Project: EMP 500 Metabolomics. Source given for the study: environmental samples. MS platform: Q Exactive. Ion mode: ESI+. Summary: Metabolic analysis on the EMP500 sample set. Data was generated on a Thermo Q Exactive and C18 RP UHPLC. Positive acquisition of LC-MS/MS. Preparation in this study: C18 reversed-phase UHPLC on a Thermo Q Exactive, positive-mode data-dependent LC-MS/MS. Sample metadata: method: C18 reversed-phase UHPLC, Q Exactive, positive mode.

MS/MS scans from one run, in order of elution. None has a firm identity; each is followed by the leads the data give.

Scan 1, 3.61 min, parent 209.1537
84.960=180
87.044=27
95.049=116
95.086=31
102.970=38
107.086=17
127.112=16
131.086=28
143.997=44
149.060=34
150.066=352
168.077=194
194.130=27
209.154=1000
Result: Best ion formula, uncertain: C13H21O2+.

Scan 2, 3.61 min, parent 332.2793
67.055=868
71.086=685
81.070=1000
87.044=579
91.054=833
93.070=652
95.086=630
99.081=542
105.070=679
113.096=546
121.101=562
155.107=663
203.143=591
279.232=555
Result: The ion is C18H38NO4+. A better scan would help confirm this. Estimated probability 0.97.
Peak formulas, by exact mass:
67.055 = C5H7+
71.086 = C5H11+
81.070 = C6H9+
87.044 = C4H7O2+
91.054 = C7H7+
93.070 = C7H9+
95.086 = C7H11+
99.081 = C6H11O+
105.070 = C8H9+
113.096 = C7H13O+
121.101 = C9H13+
155.107 = C9H15O2+
279.232 = C18H31O2+

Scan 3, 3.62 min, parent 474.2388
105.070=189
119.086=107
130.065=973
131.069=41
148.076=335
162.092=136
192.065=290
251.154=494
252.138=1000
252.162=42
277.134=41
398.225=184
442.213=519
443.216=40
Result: Ion C28H32N3O4+, likely [M+H]+ of C28H31N3O4; structure open. Estimated probability 0.75.
Peak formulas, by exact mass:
105.070 = C8H9+
119.086 = C9H11+
130.065 = C9H8N+
148.076 = C9H10NO+
162.092 = C10H12NO+
192.065 = C10H10NO3+
251.154 = C17H19N2+
252.138 = C17H18NO+
277.134 = C18H17N2O+
442.213 = C27H28N3O3+
Possible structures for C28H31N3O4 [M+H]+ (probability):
43% COC(=O)NCCc1ccccc1C(=O)NCCc1ccccc1C(=O)NCCc1ccccc1
57% other

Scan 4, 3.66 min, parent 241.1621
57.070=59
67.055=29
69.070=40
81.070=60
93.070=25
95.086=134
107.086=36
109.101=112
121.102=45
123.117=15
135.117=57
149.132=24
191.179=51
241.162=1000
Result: Ion C14H25OS+, likely [M+H]+ of C14H24OS; structure open. Estimated probability 0.86.
Peak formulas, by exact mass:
57.070 = C4H9+
67.055 = C5H7+
69.070 = C5H9+
81.070 = C6H9+
93.070 = C7H9+
95.086 = C7H11+
107.086 = C8H11+
109.101 = C8H13+
121.102 = C9H13+
123.117 = C9H15+
135.117 = C10H15+
149.132 = C11H17+
191.179 = C14H23+
241.162 = precursor

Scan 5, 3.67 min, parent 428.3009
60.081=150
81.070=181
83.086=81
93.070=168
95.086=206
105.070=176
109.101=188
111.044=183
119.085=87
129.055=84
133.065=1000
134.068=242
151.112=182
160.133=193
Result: Best ion formula, uncertain: C23H42NO6+. Estimated probability 0.59.
Peak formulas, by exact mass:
81.070 = C6H9+
83.086 = C6H11+
93.070 = C7H9+
95.086 = C7H11+
105.070 = C8H9+
109.101 = C8H13+
111.044 = C6H7O2+
119.085 = C9H11+
129.055 = C6H9O3+
133.065 = C9H9O+
151.112 = C10H15O+
160.133 = C8H18NO2+

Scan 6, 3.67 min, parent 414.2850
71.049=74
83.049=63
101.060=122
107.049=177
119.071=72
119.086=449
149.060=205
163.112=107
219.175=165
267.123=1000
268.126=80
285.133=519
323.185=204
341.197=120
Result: Best ion formula, uncertain: C22H40NO6+. Estimated probability 0.81.
Peak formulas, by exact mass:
71.049 = C4H7O+
83.049 = C5H7O+
101.060 = C5H9O2+
107.049 = C7H7O+
119.086 = C9H11+
149.060 = C9H9O2+
163.112 = C11H15O+
219.175 = C15H23O+
285.133 = C14H21O6+
341.197 = C18H29O6+

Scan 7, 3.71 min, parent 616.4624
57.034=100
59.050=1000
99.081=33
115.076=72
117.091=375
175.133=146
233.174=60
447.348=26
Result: Likely PPG (10), CC(O)COC(C)COC(C)COC(C)COC(C)COC(C)COC(C)COC(C)COC(C)COC(C)CO (C30H62O11, [M+NH4]+). Likely class: Organooxygen compounds. Estimated probability 0.81.
Peak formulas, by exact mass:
57.034 = C3H5O+
59.050 = C3H7O+
115.076 = C6H11O2+
117.091 = C6H13O2+
175.133 = C9H19O3+
233.174 = C12H25O4+
Possible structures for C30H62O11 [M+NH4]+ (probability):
81% PPG (10), CC(O)COC(C)COC(C)COC(C)COC(C)COC(C)COC(C)COC(C)COC(C)COC(C)CO
6% CC(O)COC(C)COC(C)COC(C)COC(C)COCC(C)OCC(C)OCC(C)OCC(C)OCC(C)O
13% other

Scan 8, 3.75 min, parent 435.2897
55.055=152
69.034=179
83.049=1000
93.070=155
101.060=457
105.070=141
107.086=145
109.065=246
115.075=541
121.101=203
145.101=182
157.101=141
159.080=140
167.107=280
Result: Best ion formula, uncertain: C27H40NaO3+. This ion alone may not settle the call. Estimated probability 0.57.
Peak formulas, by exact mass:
55.055 = C4H7+
69.034 = C4H5O+
83.049 = C5H7O+
93.070 = C7H9+
101.060 = C5H9O2+
105.070 = C8H9+
107.086 = C8H11+
109.065 = C7H9O+
115.075 = C6H11O2+
121.101 = C9H13+
145.101 = C11H13+
157.101 = C12H13+
159.080 = C11H11O+
167.107 = C10H15O2+

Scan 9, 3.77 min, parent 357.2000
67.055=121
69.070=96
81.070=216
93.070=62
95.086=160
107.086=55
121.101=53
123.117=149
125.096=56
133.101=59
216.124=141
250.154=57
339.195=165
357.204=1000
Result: Fragments with one fitting formula: 133.101 C10H13+, 123.117 C9H15+, 121.101 C9H13+, 107.086 C8H11+, 95.086 C7H11+, 93.070 C7H9+, 81.070 C6H9+, 69.070 C5H9+, 67.055 C5H7+.

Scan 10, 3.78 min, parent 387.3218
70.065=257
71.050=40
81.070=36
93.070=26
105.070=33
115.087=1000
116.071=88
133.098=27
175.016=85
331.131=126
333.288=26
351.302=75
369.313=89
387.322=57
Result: [M+H]+ of C21H42N2O4; a weak lead is 3-hydroxyhexadecanoyl ornithine, CCCCCCCCCCCCCC(O)CC(=O)NC(CCCN)C(=O)O or something close to it. Likely class: Carboxylic acids and derivatives. Estimated probability 0.54.
Peak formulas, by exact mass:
70.065 = C4H8N+
115.087 = C5H11N2O+
116.071 = C5H10NO2+
351.302 = C21H39N2O2+
369.313 = C21H41N2O3+
387.322 = precursor
Possible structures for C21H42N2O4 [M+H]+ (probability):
54% 3-hydroxyhexadecanoyl ornithine, CCCCCCCCCCCCCC(O)CC(=O)NC(CCCN)C(=O)O
46% other

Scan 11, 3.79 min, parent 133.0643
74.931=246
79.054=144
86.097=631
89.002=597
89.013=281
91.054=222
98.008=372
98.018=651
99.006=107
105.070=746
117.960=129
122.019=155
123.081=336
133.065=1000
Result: Losses from the precursor: CO to 105.070, C2H2O to 91.054. Fragments with one fitting formula: 105.070 C8H9+, 91.054 C7H7+, 86.097 C5H12N+, 79.054 C6H7+. Commonly read as 91.054 (benzyl or tropylium), 86.097 (leucine or isoleucine immonium), though other structures fit.

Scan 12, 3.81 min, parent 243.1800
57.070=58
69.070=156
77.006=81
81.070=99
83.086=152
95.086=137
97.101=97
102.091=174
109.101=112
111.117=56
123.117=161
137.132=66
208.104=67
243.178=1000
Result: Fragments with one fitting formula: 69.070 C5H9+, 57.070 C4H9+.

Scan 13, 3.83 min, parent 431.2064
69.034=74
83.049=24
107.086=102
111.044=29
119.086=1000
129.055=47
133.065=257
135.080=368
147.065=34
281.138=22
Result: Best ion formula, uncertain: C24H31O7+. Estimated probability 0.58.
Peak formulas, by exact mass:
69.034 = C4H5O+
107.086 = C8H11+
119.086 = C9H11+
129.055 = C6H9O3+
133.065 = C9H9O+
135.080 = C9H11O+

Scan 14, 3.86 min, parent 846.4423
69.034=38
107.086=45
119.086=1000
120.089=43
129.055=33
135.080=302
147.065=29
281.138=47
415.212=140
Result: Best ion formula, uncertain: C48H64NO12+. This ion alone may not settle the call. Estimated probability 0.66.
Peak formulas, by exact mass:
107.086 = C8H11+
119.086 = C9H11+
135.080 = C9H11O+
281.138 = C15H21O5+
415.212 = C24H31O6+

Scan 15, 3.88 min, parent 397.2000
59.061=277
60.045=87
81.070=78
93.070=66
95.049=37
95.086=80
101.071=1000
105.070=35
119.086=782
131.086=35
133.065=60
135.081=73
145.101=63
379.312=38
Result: The ion is C24H29O5+. A better scan would help confirm this. Much of the strong signal is not assigned to this ion.

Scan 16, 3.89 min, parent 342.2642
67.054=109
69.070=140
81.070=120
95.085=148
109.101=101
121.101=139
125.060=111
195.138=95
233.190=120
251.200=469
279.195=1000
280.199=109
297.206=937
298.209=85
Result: Ion C19H36NO4+, likely [M+NH4]+ of C19H32O4; structure open. Estimated probability 0.77.
Peak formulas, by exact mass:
67.054 = C5H7+
69.070 = C5H9+
81.070 = C6H9+
95.085 = C7H11+
109.101 = C8H13+
121.101 = C9H13+
125.060 = C7H9O2+
195.138 = C12H19O2+
233.190 = C16H25O+
251.200 = C16H27O2+
279.195 = C17H27O3+
297.206 = C17H29O4+

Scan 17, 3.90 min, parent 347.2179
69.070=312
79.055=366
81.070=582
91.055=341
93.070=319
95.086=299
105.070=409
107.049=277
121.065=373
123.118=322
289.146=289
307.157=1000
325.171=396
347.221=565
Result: Best ion formula, uncertain: C19H32NaO4+. This ion alone may not settle the call. Estimated probability 0.90.
Peak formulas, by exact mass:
69.070 = C5H9+
79.055 = C6H7+
81.070 = C6H9+
91.055 = C7H7+
93.070 = C7H9+
95.086 = C7H11+
105.070 = C8H9+
107.049 = C7H7O+
121.065 = C8H9O+
123.118 = C9H15+
347.221 = precursor

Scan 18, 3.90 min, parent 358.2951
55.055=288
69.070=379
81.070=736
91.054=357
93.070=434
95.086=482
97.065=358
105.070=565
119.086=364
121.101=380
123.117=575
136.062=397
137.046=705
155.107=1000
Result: Best ion formula, uncertain: C20H40NO4+. Estimated probability 0.83.
Peak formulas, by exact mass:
55.055 = C4H7+
69.070 = C5H9+
81.070 = C6H9+
91.054 = C7H7+
93.070 = C7H9+
95.086 = C7H11+
97.065 = C6H9O+
105.070 = C8H9+
119.086 = C9H11+
121.101 = C9H13+
123.117 = C9H15+
155.107 = C9H15O2+

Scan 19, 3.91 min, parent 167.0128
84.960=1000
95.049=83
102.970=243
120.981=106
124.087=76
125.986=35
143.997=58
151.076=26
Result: Probably not a sample metabolite as such: calcium adduct ion, CaC5H7N2O2+. Estimated probability 0.89.

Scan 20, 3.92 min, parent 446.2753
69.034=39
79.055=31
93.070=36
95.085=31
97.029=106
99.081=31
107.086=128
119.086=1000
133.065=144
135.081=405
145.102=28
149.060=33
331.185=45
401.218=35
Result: Candidate ion formulas, none certain: C22H40NO8+ (93% of fragment height). The first would be C22H36O8 as [M+NH4]+. If C22H40NO8+: assigned ions: 135.081 C9H11O+, 133.065 C9H9O+, 119.086 C9H11+, 107.086 C8H11+, 97.029 C5H5O2+.

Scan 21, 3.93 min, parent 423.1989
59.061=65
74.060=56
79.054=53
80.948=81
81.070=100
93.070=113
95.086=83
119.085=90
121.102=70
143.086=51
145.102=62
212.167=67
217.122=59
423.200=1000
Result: [M+Na]+ of C20H32O8; a weak lead is (AA-BD)2 cylic, O=C1CCCCC(=O)OCCCCOC(=O)CCCCC(=O)OCCCCO1 or something close to it. This ion alone may not settle the call. Estimated probability 0.61.
Peak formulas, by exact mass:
79.054 = C6H7+
81.070 = C6H9+
93.070 = C7H9+
95.086 = C7H11+
119.085 = C9H11+
121.102 = C9H13+
143.086 = C11H11+
145.102 = C11H13+
217.122 = C14H17O2+
423.200 = precursor

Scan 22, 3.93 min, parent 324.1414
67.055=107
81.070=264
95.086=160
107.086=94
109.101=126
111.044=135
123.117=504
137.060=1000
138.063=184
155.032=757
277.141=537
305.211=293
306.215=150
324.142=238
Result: Ion C14H23NNaO6+, likely [M+Na]+ of C14H23NO6; structure open. A better scan would help confirm this. Estimated probability 0.87.
Peak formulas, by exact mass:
67.055 = C5H7+
81.070 = C6H9+
95.086 = C7H11+
107.086 = C8H11+
109.101 = C8H13+
111.044 = C6H7O2+
123.117 = C9H15+
137.060 = C8H9O2+
155.032 = C5H8NaO4+
324.142 = precursor

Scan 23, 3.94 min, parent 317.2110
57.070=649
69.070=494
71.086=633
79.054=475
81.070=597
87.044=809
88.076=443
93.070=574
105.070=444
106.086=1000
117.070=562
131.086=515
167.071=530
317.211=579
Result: The ion is C20H29O3+. Estimated probability 1.00.
Peak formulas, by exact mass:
57.070 = C4H9+
69.070 = C5H9+
71.086 = C5H11+
79.054 = C6H7+
81.070 = C6H9+
87.044 = C4H7O2+
93.070 = C7H9+
105.070 = C8H9+
117.070 = C9H9+
131.086 = C10H11+
167.071 = C9H11O3+
317.211 = precursor

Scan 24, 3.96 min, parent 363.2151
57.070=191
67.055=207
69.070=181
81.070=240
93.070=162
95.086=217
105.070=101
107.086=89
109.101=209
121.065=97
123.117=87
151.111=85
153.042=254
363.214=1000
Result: Best ion formula, uncertain: C21H31O5+. A better scan would help confirm this. Estimated probability 0.63.
Peak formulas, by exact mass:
57.070 = C4H9+
67.055 = C5H7+
69.070 = C5H9+
81.070 = C6H9+
93.070 = C7H9+
95.086 = C7H11+
105.070 = C8H9+
107.086 = C8H11+
109.101 = C8H13+
121.065 = C8H9O+
123.117 = C9H15+
151.111 = C10H15O+
363.214 = precursor

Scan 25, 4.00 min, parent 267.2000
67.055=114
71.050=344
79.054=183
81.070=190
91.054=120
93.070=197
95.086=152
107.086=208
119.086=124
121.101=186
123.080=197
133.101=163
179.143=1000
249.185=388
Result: Fragments with one fitting formula: 67.055 C5H7+.

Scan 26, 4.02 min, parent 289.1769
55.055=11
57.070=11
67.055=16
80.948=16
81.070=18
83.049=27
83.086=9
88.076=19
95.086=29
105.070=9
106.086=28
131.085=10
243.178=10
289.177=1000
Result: Candidate ion formulas, none certain: C13H25N2O5+ (90% of fragment height). Fragments with one fitting formula: 106.086 C4H12NO2+, 105.070 C8H9+, 95.086 C7H11+, 88.076 C4H10NO+, 83.086 C6H11+, 81.070 C6H9+, 67.055 C5H7+, 57.070 C4H9+, 55.055 C4H7+.

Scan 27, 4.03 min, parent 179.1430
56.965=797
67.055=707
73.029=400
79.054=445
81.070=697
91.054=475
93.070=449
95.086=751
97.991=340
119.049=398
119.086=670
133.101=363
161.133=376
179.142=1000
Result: The ion is C12H19O+. Estimated probability 0.99.
Peak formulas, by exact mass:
67.055 = C5H7+
79.054 = C6H7+
81.070 = C6H9+
91.054 = C7H7+
93.070 = C7H9+
95.086 = C7H11+
119.086 = C9H11+
133.101 = C10H13+
161.133 = C12H17+
179.142 = precursor

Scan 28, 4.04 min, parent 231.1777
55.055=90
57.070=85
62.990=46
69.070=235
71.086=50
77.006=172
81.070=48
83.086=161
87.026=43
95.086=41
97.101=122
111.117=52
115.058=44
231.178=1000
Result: Ion C13H27OS+, likely [M+H]+ of C13H26OS; structure open. Estimated probability 0.76.
Peak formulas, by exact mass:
55.055 = C4H7+
57.070 = C4H9+
62.990 = CH3OS+
69.070 = C5H9+
71.086 = C5H11+
77.006 = C2H5OS+
81.070 = C6H9+
83.086 = C6H11+
87.026 = C4H7S+
95.086 = C7H11+
97.101 = C7H13+
111.117 = C8H15+
115.058 = C6H11S+
231.178 = precursor
Possible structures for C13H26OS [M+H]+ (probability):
11% 1-sulfinyltridecane, CCCCCCCCCCCCC=S=O
89% other

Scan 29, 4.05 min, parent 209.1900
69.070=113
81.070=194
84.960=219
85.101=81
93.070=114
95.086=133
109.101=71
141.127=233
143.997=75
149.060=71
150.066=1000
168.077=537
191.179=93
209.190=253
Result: Ion C14H25O+, likely [M+H]+ of C14H24O; structure open.
